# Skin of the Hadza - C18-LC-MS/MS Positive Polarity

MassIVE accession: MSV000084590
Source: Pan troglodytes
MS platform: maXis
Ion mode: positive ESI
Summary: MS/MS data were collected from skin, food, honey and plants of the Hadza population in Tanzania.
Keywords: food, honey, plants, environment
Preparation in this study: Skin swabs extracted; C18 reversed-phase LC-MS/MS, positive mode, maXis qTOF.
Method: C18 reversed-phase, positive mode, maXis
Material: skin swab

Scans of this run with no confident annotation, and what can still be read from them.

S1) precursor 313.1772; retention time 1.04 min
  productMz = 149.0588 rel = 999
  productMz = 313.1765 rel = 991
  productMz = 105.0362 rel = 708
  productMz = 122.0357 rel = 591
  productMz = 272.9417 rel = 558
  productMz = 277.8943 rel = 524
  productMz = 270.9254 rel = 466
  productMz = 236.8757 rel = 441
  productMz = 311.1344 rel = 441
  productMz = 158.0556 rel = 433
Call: Best ion formula, uncertain: C18H26NaO3+. Another ion of the same compound would help confirm this. Some main peaks are unassigned, so the spectrum may be mixed.

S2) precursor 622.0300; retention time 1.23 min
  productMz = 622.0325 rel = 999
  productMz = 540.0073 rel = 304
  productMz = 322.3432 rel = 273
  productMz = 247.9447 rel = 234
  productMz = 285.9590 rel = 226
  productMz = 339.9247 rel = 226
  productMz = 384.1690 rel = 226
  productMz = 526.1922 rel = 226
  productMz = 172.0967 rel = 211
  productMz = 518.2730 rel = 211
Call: No confident formula. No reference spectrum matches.

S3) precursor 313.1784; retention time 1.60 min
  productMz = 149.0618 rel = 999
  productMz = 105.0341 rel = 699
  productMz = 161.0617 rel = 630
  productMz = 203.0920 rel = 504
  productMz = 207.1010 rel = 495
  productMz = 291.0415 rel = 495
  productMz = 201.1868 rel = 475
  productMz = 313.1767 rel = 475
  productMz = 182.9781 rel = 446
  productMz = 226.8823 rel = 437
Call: Ion formula C18H26NaO3+; adduct and structure open. Another ion of the same compound would help confirm this. Some main peaks are unassigned, so the spectrum may be mixed.

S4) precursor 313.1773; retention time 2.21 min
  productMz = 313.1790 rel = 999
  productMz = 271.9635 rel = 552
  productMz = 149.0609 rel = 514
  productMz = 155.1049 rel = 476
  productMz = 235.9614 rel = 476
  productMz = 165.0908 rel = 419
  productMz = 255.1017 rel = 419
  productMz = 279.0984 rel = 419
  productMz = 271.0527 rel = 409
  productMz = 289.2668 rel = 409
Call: Best ion formula, uncertain: C18H26NaO3+. Another ion of the same compound would help confirm this. Some main peaks are unassigned, so the spectrum may be mixed.

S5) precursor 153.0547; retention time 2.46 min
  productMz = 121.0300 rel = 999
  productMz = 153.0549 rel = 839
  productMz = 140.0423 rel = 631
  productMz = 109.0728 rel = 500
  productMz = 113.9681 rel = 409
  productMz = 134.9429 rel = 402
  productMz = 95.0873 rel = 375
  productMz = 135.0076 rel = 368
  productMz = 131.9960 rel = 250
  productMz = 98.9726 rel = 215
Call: Ion C8H9O3+, likely [M+H]+ of C8H8O3; structure open. Some main peaks are unassigned, so the spectrum may be mixed.

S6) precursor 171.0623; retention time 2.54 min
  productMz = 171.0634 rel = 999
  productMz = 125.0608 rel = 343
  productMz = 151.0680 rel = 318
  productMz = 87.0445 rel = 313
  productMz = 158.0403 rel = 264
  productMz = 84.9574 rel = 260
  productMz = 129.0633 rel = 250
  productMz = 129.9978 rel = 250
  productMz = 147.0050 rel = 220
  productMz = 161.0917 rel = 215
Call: Fragments with one fitting formula: 87.0445 C4H7O2+. No confident formula. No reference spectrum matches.

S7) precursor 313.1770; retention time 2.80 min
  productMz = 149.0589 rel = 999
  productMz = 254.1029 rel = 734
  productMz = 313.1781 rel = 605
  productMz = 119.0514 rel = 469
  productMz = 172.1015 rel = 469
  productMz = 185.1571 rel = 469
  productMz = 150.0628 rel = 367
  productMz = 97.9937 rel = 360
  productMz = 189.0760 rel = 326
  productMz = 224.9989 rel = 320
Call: Best ion formula, uncertain: C18H26NaO3+. Another ion of the same compound would help confirm this. Some main peaks are unassigned, so the spectrum may be mixed.

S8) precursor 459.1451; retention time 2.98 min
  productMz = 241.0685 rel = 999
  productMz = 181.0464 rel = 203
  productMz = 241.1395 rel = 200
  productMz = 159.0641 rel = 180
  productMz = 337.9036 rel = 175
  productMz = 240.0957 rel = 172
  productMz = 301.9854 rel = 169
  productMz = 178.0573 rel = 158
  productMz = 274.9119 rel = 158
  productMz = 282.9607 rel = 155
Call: Best ion formula, uncertain: C18H28NaO12+. Another ion of the same compound would help confirm this. Some main peaks are unassigned, so the spectrum may be mixed.

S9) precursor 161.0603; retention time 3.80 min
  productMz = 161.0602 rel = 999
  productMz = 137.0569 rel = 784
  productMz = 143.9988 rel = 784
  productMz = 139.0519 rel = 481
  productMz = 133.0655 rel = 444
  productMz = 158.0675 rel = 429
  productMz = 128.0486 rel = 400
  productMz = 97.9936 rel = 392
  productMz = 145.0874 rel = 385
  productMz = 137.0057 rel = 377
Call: Best ion formula, uncertain: C10H9O2+. Another ion of the same compound would help confirm this. Some main peaks are unassigned, so the spectrum may be mixed.

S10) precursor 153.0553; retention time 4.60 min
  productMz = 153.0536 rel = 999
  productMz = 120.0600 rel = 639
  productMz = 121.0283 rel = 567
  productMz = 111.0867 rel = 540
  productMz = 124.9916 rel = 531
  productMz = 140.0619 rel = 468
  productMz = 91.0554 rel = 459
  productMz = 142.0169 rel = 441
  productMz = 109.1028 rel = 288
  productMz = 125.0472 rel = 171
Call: Best ion formula, uncertain: C8H9O3+. Some main peaks are unassigned, so the spectrum may be mixed.

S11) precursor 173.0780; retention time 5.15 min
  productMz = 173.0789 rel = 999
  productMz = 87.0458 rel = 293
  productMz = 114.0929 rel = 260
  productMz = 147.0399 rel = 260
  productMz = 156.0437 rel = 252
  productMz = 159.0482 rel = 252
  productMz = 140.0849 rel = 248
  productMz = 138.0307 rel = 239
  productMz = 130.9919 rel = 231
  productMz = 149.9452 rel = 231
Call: No confident formula. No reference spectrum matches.

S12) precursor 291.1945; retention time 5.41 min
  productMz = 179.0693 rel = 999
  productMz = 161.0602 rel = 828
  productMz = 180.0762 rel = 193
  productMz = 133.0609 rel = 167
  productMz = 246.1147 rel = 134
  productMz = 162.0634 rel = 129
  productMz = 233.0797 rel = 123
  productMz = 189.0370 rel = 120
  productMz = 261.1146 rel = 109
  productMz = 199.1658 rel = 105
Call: Tentatively Octinoxate, CCCCC(CC)COC(=O)C=Cc1ccc(OC)cc1 or a related isomer (C18H26O3, [M+H]+). Confidence 0.65.
Peak formulas, by exact mass: 179.0693 C10H11O3+ (C8H16 lost); 161.0602 C10H9O2+ (C8H18O lost)
Candidates for C18H26O3 [M+H]+, with the chance of each: Octinoxate, CCCCC(CC)COC(=O)C=Cc1ccc(OC)cc1 (0.32); other (0.68)

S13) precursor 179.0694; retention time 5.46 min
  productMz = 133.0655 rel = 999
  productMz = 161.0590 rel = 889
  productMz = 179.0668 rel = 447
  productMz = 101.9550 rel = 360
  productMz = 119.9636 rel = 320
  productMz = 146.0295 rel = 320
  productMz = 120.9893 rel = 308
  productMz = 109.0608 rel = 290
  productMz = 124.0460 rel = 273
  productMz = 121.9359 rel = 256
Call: Best ion formula, uncertain: C10H11O3+. Some main peaks are unassigned, so the spectrum may be mixed.

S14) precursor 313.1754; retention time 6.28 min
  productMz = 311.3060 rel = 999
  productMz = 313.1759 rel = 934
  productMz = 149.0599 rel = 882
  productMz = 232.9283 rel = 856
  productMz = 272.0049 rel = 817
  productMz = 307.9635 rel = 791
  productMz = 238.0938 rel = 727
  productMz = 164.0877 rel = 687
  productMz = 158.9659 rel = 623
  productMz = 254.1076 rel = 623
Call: Best ion formula, uncertain: C18H26NaO3+. Another ion of the same compound would help confirm this. Some main peaks are unassigned, so the spectrum may be mixed.

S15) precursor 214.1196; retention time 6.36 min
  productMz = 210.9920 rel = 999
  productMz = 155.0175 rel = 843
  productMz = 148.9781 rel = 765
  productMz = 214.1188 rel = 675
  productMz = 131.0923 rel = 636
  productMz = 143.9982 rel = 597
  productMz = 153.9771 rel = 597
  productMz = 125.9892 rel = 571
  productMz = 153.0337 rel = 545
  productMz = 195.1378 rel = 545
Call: Best ion formula, uncertain: C12H17NNaO+. Another ion of the same compound would help confirm this. Some main peaks are unassigned, so the spectrum may be mixed.
